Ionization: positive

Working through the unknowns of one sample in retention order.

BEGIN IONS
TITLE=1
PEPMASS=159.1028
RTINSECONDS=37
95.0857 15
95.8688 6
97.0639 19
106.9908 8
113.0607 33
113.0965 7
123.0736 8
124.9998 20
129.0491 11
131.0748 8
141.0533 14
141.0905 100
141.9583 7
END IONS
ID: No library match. No formula scored well. Precursor loses C2H6O to 113.0607, CH2O2 + H2O to 95.0857. Fragments with one fitting formula: 113.0965 C7H13O+, 95.0857 C7H11+.

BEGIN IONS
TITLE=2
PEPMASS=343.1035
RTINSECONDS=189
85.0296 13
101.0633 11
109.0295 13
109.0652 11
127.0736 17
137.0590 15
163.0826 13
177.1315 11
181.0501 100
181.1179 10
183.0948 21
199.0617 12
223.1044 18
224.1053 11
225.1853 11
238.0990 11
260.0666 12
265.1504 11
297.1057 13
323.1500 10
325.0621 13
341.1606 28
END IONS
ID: Composition C15H19O9+; not identified further. This scan alone may not settle the call.

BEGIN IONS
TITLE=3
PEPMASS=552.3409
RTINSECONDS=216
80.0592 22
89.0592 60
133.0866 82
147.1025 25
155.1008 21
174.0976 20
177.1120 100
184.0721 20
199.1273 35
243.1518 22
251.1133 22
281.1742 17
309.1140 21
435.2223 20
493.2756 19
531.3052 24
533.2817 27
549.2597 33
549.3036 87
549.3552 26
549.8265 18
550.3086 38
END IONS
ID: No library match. No formula scored well. Fragments with one fitting formula: 89.0592 C4H9O2+. Possible markers: 89.0592 (polyethylene glycol unit).

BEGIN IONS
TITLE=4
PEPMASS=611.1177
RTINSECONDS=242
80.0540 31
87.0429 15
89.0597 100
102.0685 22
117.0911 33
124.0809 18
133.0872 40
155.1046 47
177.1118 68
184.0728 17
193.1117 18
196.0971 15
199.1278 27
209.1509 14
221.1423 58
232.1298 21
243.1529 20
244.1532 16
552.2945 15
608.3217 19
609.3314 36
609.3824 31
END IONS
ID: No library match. No formula scored well. Fragments with one fitting formula: 117.0911 C6H13O2+, 89.0597 C4H9O2+. Possible markers: 89.0597 (polyethylene glycol unit).

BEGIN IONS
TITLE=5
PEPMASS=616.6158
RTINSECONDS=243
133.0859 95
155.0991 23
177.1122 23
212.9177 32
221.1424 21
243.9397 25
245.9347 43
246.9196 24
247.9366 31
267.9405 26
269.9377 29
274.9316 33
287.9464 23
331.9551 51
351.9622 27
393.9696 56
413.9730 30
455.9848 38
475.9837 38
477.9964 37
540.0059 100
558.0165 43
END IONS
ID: Reads as inorganic or metal-containing ion. (p = 0.80)

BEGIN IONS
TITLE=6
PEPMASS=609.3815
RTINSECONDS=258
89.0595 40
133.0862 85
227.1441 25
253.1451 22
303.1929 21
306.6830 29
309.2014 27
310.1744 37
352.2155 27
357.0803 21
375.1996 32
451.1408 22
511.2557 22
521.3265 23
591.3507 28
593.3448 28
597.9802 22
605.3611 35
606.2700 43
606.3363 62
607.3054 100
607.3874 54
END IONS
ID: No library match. No formula scored well. Fragments with one fitting formula: 89.0595 C4H9O2+. Possible markers: 89.0595 (polyethylene glycol unit).

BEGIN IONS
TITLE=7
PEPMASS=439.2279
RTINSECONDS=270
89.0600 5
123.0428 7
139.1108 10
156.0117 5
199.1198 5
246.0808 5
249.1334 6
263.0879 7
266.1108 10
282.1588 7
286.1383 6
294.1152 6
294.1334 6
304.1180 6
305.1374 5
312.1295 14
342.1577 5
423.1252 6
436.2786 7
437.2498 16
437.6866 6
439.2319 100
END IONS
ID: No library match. No formula scored well. Fragments with one fitting formula: 89.0600 C4H9O2+. Possible markers: 89.0600 (polyethylene glycol unit).

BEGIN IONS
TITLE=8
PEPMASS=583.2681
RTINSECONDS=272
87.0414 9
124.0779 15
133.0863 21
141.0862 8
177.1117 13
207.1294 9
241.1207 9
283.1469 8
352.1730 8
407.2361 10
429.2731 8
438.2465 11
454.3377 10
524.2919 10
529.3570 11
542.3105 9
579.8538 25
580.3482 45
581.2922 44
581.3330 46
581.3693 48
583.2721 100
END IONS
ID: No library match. No formula scored well. Precursor loses C6H8O6 to 407.2361.

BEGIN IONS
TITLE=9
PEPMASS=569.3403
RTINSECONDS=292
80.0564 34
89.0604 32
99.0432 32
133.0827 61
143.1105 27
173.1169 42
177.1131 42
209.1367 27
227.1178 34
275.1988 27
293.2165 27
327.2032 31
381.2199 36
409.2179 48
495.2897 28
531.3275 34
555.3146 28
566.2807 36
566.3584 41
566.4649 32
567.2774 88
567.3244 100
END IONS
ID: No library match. No formula scored well. Fragments with one fitting formula: 173.1169 C9H17O3+.

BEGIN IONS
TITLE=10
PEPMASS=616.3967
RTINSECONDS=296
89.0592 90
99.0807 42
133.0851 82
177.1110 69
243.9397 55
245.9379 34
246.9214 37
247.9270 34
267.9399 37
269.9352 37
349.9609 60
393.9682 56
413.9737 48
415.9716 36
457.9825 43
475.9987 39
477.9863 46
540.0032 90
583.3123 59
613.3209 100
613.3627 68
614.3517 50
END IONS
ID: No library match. No formula scored well. Fragments with one fitting formula: 99.0807 C6H11O+, 89.0592 C4H9O2+. Possible markers: 89.0592 (polyethylene glycol unit).

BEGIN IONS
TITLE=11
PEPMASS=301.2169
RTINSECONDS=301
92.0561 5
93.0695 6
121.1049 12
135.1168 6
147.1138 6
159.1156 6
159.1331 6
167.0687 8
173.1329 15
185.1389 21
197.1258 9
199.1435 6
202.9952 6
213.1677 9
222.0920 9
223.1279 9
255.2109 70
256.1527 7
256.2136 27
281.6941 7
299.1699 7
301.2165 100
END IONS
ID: Tentative composition C20H29O2+.

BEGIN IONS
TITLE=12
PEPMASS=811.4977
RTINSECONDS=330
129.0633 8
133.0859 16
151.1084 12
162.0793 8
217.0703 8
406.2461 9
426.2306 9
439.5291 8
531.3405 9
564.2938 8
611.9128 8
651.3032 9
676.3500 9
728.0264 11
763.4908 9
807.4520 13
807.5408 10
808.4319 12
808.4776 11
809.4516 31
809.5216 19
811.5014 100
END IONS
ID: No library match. No formula scored well. Precursor loses CH4S to 763.4908.

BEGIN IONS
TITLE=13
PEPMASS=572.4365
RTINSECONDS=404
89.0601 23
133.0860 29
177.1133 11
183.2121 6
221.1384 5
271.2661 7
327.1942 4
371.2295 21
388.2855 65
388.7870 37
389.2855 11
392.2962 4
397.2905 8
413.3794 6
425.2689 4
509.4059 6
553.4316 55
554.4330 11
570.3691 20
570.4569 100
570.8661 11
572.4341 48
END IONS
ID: Tentative composition C28H62NO10+. This spectrum alone may not be enough to confirm it. Much of the strong signal is not assigned to this ion.

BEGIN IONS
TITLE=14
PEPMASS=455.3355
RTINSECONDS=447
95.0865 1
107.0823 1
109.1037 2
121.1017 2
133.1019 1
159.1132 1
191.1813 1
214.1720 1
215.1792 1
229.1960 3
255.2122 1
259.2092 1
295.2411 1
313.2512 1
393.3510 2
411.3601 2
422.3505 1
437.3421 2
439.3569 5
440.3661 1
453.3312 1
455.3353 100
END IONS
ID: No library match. No formula scored well. Fragments with one fitting formula: 121.1017 C9H13+.

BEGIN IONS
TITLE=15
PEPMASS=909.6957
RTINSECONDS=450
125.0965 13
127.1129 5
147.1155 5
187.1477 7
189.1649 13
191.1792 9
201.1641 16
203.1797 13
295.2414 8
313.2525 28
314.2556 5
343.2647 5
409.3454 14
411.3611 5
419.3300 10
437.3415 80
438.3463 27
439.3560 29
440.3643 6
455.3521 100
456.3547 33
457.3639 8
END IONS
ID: Tentative composition C60H93O6+. (p = 0.72).
Fragment ions: m/z 455.3521 C30H47O3+ | m/z 439.3560 C30H47O2+ | m/z 437.3415 C30H45O2+ | m/z 419.3300 C30H43O+ | m/z 411.3611 C29H47O+ | m/z 409.3454 C29H45O+ | m/z 313.2525 C22H33O+ | m/z 295.2414 C22H31+ | m/z 203.1797 C15H23+ | m/z 201.1641 C15H21+ | m/z 191.1792 C14H23+ | m/z 187.1477 C14H19+ | m/z 125.0965 C8H13O+
